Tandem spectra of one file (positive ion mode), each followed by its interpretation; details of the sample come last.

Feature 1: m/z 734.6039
> 183.999(100) = C3H7NO6P+
> 294.282(39)
> 296.300(2)
> 448.305(2)
> 593.654(2)
-> Likely formula C41H84NO7P ([M+H]+, ion C41H85NO7P+). A better scan would help confirm this. Estimated probability 0.72. Elutes at 3491 s.

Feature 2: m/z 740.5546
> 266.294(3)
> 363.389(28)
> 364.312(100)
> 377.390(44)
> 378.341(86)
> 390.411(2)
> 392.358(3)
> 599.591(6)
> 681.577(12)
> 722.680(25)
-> The ion is C42H79NO7P+. Likely class: Glycerophospholipids. A better scan would help confirm this. Estimated probability 0.90. Elutes at 3493 s.

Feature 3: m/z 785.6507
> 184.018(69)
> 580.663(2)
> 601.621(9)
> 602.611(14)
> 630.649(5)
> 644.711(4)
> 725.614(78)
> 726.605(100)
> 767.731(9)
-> Ion formula probably C45H90N2O6P+. A better scan would help confirm this. Elutes at 3493 s.

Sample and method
Organism: Homo sapiens
Mass spectrometer: LTQ Orbitrap Velos
Study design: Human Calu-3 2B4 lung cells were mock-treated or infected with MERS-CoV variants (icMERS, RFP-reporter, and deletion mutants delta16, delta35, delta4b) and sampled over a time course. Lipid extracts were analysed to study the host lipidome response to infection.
Sample: method: lipidomics, positive mode; material: Calu-3 2B4 cells; treatment: MERS-CoV delta16 mutant infection; time: 3 hours
Data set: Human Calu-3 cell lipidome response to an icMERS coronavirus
